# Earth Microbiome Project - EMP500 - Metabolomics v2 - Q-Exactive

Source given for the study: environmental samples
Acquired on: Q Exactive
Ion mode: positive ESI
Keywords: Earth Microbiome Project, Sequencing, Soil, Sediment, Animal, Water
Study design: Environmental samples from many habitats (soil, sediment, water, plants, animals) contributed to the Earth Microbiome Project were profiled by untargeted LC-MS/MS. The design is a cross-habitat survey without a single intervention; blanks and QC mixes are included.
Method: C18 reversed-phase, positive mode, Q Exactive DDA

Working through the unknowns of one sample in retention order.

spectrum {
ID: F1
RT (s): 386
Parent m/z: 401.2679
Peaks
• (81.0700, 28%) C6H9+
• (91.0542, 27%) C7H7+
• (93.0699, 24%) C7H9+
• (95.0855, 24%) C7H11+
• (117.0699, 29%) C9H9+
• (119.0854, 25%) C9H11+
• (129.0697, 35%) C10H9+
• (131.0856, 28%) C10H11+
• (143.0856, 28%) C11H11+
• (145.1012, 27%) C11H13+
• (155.0854, 24%) C12H11+
• (157.1012, 28%) C12H13+
• (169.1011, 33%) C13H13+
• (171.1168, 36%) C13H15+
• (183.1168, 30%) C14H15+
• (197.1325, 24%) C15H17+
• (211.1480, 29%) C16H19+
• (225.1640, 27%) C17H21+
• (267.2108, 46%) C20H27+
• (291.2107, 47%) C22H27+
• (309.2212, 88%) C22H29O+ loss of C3H8O3
• (401.2696, 100%) C25H37O4+ (precursor)
}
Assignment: A weak lead: MG 22:6;O, C25H38O5, [M+H-H2O]+. Confidence 0.63.

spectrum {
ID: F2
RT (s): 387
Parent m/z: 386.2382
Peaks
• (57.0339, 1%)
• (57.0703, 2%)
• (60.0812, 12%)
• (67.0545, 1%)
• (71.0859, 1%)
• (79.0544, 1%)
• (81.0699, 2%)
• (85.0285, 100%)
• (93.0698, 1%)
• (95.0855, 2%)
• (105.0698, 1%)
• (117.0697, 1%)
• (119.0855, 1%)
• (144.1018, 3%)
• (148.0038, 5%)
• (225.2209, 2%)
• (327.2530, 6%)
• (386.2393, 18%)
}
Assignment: Small ions: 85.0285 C4H5O2+, 60.0812 C3H10N+. Formula candidates: C16H36NO9+, score 0.62. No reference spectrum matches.

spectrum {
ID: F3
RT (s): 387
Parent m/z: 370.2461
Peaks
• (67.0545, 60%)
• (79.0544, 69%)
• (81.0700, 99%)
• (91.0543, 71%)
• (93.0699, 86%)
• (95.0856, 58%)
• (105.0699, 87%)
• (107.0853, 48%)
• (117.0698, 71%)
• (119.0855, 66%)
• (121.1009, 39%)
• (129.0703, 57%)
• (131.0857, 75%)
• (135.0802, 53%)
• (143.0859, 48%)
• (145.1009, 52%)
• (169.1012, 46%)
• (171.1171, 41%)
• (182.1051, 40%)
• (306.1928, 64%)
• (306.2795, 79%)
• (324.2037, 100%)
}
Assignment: Tentative composition C24H33O3+. What was isolated is the M+1 isotope of that ion. Confidence 0.85.

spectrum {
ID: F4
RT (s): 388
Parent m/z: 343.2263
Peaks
• (60.0448, 19%)
• (67.0546, 26%) C5H7+
• (79.0544, 28%) C6H7+
• (81.0700, 34%) C6H9+
• (91.0542, 31%) C7H7+
• (93.0699, 31%) C7H9+
• (95.0855, 22%) C7H11+
• (105.0698, 31%) C8H9+
• (106.0498, 60%)
• (107.0854, 22%) C8H11+
• (117.0699, 29%) C9H9+
• (119.0855, 25%) C9H11+
• (129.0698, 26%) C10H9+
• (131.0855, 35%) C10H11+
• (143.0854, 29%) C11H11+
• (145.1012, 30%) C11H13+
• (157.1013, 23%) C12H13+
• (171.1168, 23%) C13H15+
• (185.1324, 21%) C14H17+
• (297.1850, 24%) C20H25O2+ loss of C2H6O
• (325.2159, 38%) C22H29O2+ loss of H2O
• (343.2254, 100%) C22H31O3+ (precursor)
}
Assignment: Composition C22H31O3+; not identified further. Confidence 1.00.
Possible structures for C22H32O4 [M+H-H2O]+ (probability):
- Iloprost, CC#CCC(C)C(O)C=CC1C(O)CC2CC(=CCCCC(=O)O)CC21 (17%)
- none of these (83%)

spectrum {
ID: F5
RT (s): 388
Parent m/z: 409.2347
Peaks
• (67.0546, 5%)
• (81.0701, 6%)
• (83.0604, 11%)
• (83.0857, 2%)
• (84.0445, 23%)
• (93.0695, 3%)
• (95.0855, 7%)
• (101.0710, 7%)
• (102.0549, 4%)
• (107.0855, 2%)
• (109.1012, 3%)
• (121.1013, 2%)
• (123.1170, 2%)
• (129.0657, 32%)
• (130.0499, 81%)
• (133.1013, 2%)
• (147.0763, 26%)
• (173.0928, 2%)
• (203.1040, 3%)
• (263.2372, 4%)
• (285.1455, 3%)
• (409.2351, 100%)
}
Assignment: Composition C24H34NaO4+; not identified further. Another ion of the same compound would help confirm this. Some main peaks are unassigned, so the spectrum may be mixed.

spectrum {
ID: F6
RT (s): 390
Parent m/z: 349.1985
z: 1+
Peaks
• (67.0545, 1%) C5H7+
• (69.0702, 2%) C5H9+
• (79.0544, 1%) C6H7+
• (81.0702, 2%) C6H9+
• (93.0700, 2%) C7H9+
• (95.0854, 2%) C7H11+
• (97.0648, 2%) C6H9O+
• (99.0804, 1%) C6H11O+
• (107.0856, 2%) C8H11+
• (119.0856, 1%) C9H11+
• (121.1009, 2%) C9H13+
• (123.0803, 3%) C8H11O+
• (125.0958, 2%) C8H13O+
• (133.1009, 2%) C10H13+
• (143.0700, 3%) C7H11O3+
• (147.1170, 1%) C11H15+
• (151.1118, 2%) C10H15O+
• (163.1117, 2%) C11H15O+
• (179.1430, 12%) C12H19O+
• (205.1220, 4%) C13H17O2+
• (293.2119, 2%)
• (349.1986, 100%) C18H30NaO5+ (precursor)
}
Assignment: Likely formula C18H30O5 ([M+Na]+, ion C18H30NaO5+). Confidence 0.70.

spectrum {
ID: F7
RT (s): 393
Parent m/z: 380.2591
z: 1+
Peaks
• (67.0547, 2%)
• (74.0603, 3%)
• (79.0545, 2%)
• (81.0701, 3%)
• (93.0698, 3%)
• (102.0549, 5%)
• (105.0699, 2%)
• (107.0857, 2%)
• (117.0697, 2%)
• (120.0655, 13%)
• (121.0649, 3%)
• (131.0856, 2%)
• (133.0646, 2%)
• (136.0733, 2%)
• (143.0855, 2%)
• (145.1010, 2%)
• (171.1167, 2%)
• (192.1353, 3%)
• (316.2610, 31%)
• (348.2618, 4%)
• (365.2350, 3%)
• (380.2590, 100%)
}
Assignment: Small ions: 171.1167 C13H15+, 145.1010 C11H13+, 143.0855 C11H11+, 131.0856 C10H11+, 121.0649 C8H9O+, 120.0655 C4H10NO3+, 117.0697 C9H9+, 107.0857 C8H11+, 105.0699 C8H9+, 102.0549 C4H8NO2+, 93.0698 C7H9+, 81.0701 C6H9+, 79.0545 C6H7+, 74.0603 C3H8NO+, 67.0547 C5H7+. Formula: undetermined. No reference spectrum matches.

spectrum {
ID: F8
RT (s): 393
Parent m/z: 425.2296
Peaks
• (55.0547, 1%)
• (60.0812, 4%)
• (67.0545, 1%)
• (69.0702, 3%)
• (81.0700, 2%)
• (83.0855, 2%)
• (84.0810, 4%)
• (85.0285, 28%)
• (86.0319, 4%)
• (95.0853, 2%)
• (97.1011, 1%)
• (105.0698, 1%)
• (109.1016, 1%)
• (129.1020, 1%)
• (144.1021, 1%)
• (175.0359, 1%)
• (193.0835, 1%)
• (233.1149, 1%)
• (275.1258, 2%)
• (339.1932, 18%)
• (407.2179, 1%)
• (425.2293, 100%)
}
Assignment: Small ions: 95.0853 C7H11+, 85.0285 C4H5O2+, 84.0810 C5H10N+, 83.0855 C6H11+, 81.0700 C6H9+, 69.0702 C5H9+, 60.0812 C3H10N+. Formula: undetermined. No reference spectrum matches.

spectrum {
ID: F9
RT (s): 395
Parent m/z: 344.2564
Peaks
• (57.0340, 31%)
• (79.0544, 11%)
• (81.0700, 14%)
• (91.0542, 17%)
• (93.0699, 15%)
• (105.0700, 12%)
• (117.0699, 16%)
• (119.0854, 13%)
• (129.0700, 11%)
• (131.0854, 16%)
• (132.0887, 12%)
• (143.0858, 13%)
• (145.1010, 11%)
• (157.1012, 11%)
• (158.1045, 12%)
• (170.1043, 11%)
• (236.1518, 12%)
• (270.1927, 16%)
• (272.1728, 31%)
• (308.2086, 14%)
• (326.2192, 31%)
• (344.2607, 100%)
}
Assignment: Small ions: 145.1010 C11H13+, 143.0858 C11H11+, 131.0854 C10H11+, 129.0700 C10H9+, 119.0854 C9H11+, 117.0699 C9H9+, 105.0700 C8H9+, 93.0699 C7H9+, 91.0542 C7H7+, 81.0700 C6H9+, 79.0544 C6H7+, 57.0340 C3H5O+. Formula: undetermined. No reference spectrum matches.

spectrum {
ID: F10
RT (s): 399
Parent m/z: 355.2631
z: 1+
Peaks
• (81.0700, 19%) C6H9+
• (93.0699, 16%) C7H9+
• (95.0855, 18%) C7H11+
• (117.0699, 18%) C9H9+
• (119.0854, 20%) C9H11+
• (129.0699, 21%) C10H9+
• (131.0856, 25%) C10H11+
• (133.1012, 15%) C10H13+
• (143.0855, 28%) C11H11+
• (145.1012, 18%) C11H13+
• (157.1013, 27%) C12H13+
• (159.1166, 16%) C12H15+
• (169.1012, 16%) C13H13+
• (171.1168, 30%) C13H15+
• (183.1170, 14%) C14H15+
• (185.1324, 24%) C14H17+
• (199.1482, 25%) C15H19+
• (213.1635, 21%) C16H21+
• (267.2106, 21%) C20H27+ loss of C4H8O2
• (291.2113, 19%) C22H27+ loss of C2H8O2
• (309.2209, 37%) C22H29O+ loss of C2H6O
• (355.2632, 100%) C24H35O2+ (precursor)
}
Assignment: Likely formula C24H36O3 ([M+H-H2O]+, ion C24H35O2+). Confidence 0.92.

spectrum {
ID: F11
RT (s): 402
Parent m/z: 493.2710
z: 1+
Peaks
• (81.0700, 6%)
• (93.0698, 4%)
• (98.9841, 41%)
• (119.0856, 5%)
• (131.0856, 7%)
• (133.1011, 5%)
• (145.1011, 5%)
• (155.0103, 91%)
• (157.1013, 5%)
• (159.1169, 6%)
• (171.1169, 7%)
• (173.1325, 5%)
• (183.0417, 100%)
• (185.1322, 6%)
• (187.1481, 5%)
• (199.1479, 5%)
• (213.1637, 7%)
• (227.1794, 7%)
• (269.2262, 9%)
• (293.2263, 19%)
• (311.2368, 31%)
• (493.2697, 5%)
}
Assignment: Formula candidates: C27H42O6P+, score 0.56. The first would be C27H41O6P as [M+H]+. Under C27H42O6P+: peaks explained: 311.2368 C22H31O+, 293.2263 C22H29+, 269.2262 C20H29+, 227.1794 C17H23+, 213.1637 C16H21+, 199.1479 C15H19+, 187.1481 C14H19+, 185.1322 C14H17+, 183.0417 C5H12O5P+, 173.1325 C13H17+, 171.1169 C13H15+, 159.1169 C12H15+, 157.1013 C12H13+, 155.0103 C3H8O5P+, 145.1011 C11H13+, 133.1011 C10H13+, 131.0856 C10H11+, 119.0856 C9H11+, 98.9841 H4O4P+, 93.0698 C7H9+, 81.0700 C6H9+. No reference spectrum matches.

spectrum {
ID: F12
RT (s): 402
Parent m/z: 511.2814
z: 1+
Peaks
• (81.0701, 14%) C6H9+
• (95.0855, 15%) C7H11+
• (98.9841, 72%) H4O4P+
• (119.0856, 14%) C9H11+
• (127.0154, 100%) C2H8O4P+
• (129.0545, 14%) C6H9O3+
• (131.0856, 22%) C10H11+
• (143.0855, 13%) C11H11+
• (145.1012, 17%) C11H13+
• (155.0103, 31%) C3H8O5P+
• (157.1013, 17%) C12H13+
• (159.1170, 16%) C12H15+
• (171.1169, 18%) C13H15+
• (183.0417, 47%) C5H12O5P+
• (185.1322, 15%) C14H17+
• (201.0521, 51%) C5H14O6P+
• (213.1637, 16%) C16H21+
• (227.1790, 16%) C17H23+
• (269.2261, 21%) C20H29+
• (293.2263, 45%) C22H29+
• (311.2368, 72%) C22H31O+
• (385.2735, 36%) C25H37O3+
}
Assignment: Tentative composition C27H44O7P+. Confidence 0.65.
Possible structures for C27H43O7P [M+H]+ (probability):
- CCC=CCC=CCC=CCC=CCC=CCC=CCCC(=O)OCC(O)COP(=O)(O)OCC (in silico) (18%)
- none of these (82%)

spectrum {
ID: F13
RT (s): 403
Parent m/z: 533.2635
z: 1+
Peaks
• (67.0546, 9%) C5H7+
• (79.0543, 9%) C6H7+
• (81.0701, 7%) C6H9+
• (91.0542, 9%) C7H7+
• (93.0699, 9%) C7H9+
• (95.0854, 4%) C7H11+
• (105.0701, 7%) C8H9+
• (107.0856, 3%) C8H11+
• (117.0699, 3%) C9H9+
• (119.0857, 4%) C9H11+
• (131.0854, 4%) C10H11+
• (133.1011, 4%) C10H13+
• (145.1014, 3%) C11H13+
• (148.9975, 66%) C2H7NaO4P+
• (176.9923, 8%) C3H7NaO5P+
• (223.0342, 10%) C5H13NaO6P+
• (385.2748, 4%) C25H37O3+
• (407.2556, 9%)
• (425.2659, 19%) C25H38NaO4+
• (487.2188, 6%)
• (515.2540, 5%) C27H41NaO6P+ loss of H2O
• (533.2632, 100%) C27H43NaO7P+ (precursor)
}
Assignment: Likely formula C27H43O7P ([M+Na]+, ion C27H43NaO7P+). Class: Glycerophospholipids. Confidence 0.88.
Possible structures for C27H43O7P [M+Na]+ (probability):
- CCC=CCC=CCC=CCC=CCC=CCC=CCCC(=O)OCC(O)COP(=O)(O)OCC (in silico) (19%)
- CCC=CCC=CCC=CCC=CCC=CCC=CCCC(=O)OCC(O)COP(=O)(OC)OC (3%)
- none of these (78%)

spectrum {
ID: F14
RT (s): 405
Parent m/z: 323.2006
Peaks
• (67.0546, 27%) C5H7+
• (69.0701, 20%) C5H9+
• (71.0858, 21%) C5H11+
• (79.0544, 22%) C6H7+
• (81.0700, 36%) C6H9+
• (91.0542, 18%) C7H7+
• (93.0698, 31%) C7H9+
• (95.0855, 28%) C7H11+
• (105.0699, 21%) C8H9+
• (107.0855, 32%) C8H11+
• (109.1012, 18%) C8H13+
• (119.0855, 19%) C9H11+
• (121.1011, 20%) C9H13+
• (133.0647, 48%) C9H9O+
• (133.1010, 16%) C10H13+
• (135.0805, 17%) C9H11O+
• (135.1166, 17%) C10H15+
• (151.1117, 20%) C10H15O+
• (161.1323, 16%) C12H17+
• (277.2170, 49%)
• (305.1890, 22%) C22H25O+ loss of H2O
• (323.1996, 100%) C22H27O2+ (precursor)
}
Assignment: Tentative composition C22H27O2+. Confidence 0.84.

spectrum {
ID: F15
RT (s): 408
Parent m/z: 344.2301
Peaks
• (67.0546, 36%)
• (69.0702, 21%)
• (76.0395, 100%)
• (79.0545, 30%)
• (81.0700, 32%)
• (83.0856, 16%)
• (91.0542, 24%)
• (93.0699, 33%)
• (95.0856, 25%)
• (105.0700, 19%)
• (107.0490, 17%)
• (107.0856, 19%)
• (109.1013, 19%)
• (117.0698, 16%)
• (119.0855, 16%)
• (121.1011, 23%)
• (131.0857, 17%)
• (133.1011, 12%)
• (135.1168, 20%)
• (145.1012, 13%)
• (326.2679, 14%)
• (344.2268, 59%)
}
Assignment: Composition C22H31O3+; not identified further. What was isolated is the M+1 isotope of that ion. Confidence 0.98.

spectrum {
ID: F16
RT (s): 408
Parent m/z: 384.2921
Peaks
• (55.0548, 3%)
• (67.0545, 3%)
• (69.0703, 2%)
• (72.0811, 38%) C4H10N+
• (74.0967, 1%)
• (79.0545, 1%)
• (81.0700, 5%) C6H9+
• (83.0857, 1%)
• (87.0265, 1%)
• (91.0543, 2%)
• (93.0698, 2%)
• (95.0856, 4%) C7H11+
• (105.0369, 38%) C4H9OS+
• (107.0856, 1%)
• (109.1014, 2%)
• (110.0965, 2%)
• (119.0854, 1%)
• (121.1011, 1%)
• (122.0634, 24%) C4H12NOS+
• (221.1149, 1%)
• (320.2948, 100%) C21H38NO+ loss of CH4OS
• (384.2932, 4%) C22H42NO2S+ (precursor)
}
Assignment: Tentative composition C22H42NO2S+. Confidence 0.58.

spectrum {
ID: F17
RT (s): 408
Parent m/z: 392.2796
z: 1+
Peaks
• (67.0546, 71%) C5H7+
• (69.0701, 30%) C5H9+
• (79.0544, 35%) C6H7+
• (81.0700, 45%) C6H9+
• (85.0650, 30%) C5H9O+
• (91.0542, 57%) C7H7+
• (93.0700, 54%) C7H9+
• (95.0855, 51%) C7H11+
• (105.0699, 40%) C8H9+
• (106.0500, 63%) C3H8NO3+
• (107.0859, 29%) C8H11+
• (117.0698, 48%) C9H9+
• (119.0855, 47%) C9H11+
• (121.1014, 23%) C9H13+
• (126.0220, 61%)
• (128.0178, 61%)
• (129.0698, 24%) C10H9+
• (131.0856, 44%) C10H11+
• (135.0805, 34%) C9H11O+
• (145.1012, 35%) C11H13+
• (147.1171, 22%) C11H15+
• (392.2816, 100%) C23H38NO4+ (precursor)
}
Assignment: Likely formula C23H37NO4 ([M+H]+, ion C23H38NO4+). Confidence 0.82.

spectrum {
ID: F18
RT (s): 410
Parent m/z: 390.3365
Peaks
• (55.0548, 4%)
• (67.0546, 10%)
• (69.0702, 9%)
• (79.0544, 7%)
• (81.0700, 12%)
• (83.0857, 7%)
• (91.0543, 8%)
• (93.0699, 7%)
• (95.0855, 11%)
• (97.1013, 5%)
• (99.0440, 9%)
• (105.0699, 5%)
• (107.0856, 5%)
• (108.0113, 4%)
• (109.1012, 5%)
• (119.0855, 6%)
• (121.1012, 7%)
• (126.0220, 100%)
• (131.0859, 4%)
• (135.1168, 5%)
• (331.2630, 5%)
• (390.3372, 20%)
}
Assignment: Tentative composition C25H44NO2+. Some main peaks are unassigned, so the spectrum may be mixed.

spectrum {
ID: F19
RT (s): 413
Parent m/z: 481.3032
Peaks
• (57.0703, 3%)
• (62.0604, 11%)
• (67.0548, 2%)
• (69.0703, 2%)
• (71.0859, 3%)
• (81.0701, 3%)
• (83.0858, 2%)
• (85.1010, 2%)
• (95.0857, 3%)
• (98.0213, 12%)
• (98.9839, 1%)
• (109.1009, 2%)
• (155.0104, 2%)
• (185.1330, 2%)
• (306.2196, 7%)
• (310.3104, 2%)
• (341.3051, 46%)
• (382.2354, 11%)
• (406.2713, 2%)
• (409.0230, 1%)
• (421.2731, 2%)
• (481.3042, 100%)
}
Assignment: Small ions: 95.0857 C7H11+, 81.0701 C6H9+, 71.0859 C5H11+, 62.0604 C2H8NO+, 57.0703 C4H9+. Formula: undetermined. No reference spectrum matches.

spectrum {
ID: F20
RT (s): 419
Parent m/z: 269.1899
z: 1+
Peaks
• (81.0699, 6%) C6H9+
• (95.0857, 6%) C7H11+
• (117.0698, 7%) C9H9+
• (129.0697, 9%) C10H9+
• (131.0854, 7%) C10H11+
• (143.0857, 7%) C11H11+
• (145.1012, 6%) C11H13+
• (157.1011, 9%) C12H13+
• (159.0804, 6%) C11H11O+
• (169.1015, 7%) C13H13+
• (171.1169, 10%) C13H15+ loss of C6H10O
• (181.1011, 14%) C14H13+ loss of C5H12O
• (183.1167, 6%) C14H15+ loss of C5H10O
• (185.0962, 6%) C13H13O+ loss of C6H12
• (185.1323, 12%) C14H17+ loss of C5H8O
• (195.1167, 11%) C15H15+ loss of C4H10O
• (199.1114, 10%) C14H15O+ loss of C5H10
• (199.1482, 6%) C15H19+ loss of C4H6O
• (209.1326, 8%) C16H17+ loss of C3H8O
• (225.1638, 8%) C17H21+ loss of C2H4O
• (251.1793, 24%) C19H23+ loss of H2O
• (269.1898, 100%) C19H25O+ (precursor)
}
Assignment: A weak lead: FA 19:6, C19H26O2, [M+H-H2O]+. Confidence 0.53.

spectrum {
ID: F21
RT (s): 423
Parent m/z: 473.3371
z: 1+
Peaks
• (67.0546, 5%) C5H7+
• (79.0544, 5%) C6H7+
• (81.0700, 6%) C6H9+
• (86.0965, 100%) C5H12N+
• (91.0542, 6%) C7H7+
• (93.0699, 6%) C7H9+
• (95.0854, 6%) C7H11+
• (105.0698, 4%) C8H9+
• (117.0699, 4%) C9H9+
• (119.0855, 5%) C9H11+
• (121.1011, 5%) C9H13+
• (131.0854, 7%) C10H11+
• (132.1018, 55%) C6H14NO2+
• (143.1178, 28%) C7H15N2O+
• (145.1011, 6%) C11H13+
• (159.1169, 6%) C12H15+
• (189.1232, 14%) C8H17N2O3+
• (201.1634, 6%) C15H21+
• (267.2101, 5%) C20H27+
• (285.2209, 7%) C20H29O+
• (314.2478, 12%) C21H32NO+
• (342.2428, 13%) C22H32NO2+
}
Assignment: Likely formula C28H44N2O4 ([M+H]+, ion C28H45N2O4+). Class: Carboxylic acids and derivatives. Confidence 0.82.

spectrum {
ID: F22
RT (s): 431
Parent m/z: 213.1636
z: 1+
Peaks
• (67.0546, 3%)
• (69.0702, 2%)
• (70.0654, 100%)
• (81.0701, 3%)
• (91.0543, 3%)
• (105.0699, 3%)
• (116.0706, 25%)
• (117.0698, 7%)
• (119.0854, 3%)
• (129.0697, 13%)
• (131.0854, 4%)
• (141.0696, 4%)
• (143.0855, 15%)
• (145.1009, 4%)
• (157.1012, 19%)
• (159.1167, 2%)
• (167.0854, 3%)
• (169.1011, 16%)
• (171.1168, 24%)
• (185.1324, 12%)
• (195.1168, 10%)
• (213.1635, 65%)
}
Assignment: Losses from the precursor: C2H4 to 185.1324, C3H6 to 171.1168, C4H8 to 157.1012. Small ions: 171.1168 C13H15+, 169.1011 C13H13+, 157.1012 C12H13+, 143.0855 C11H11+, 129.0697 C10H9+, 117.0698 C9H9+. Formula: undetermined. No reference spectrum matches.
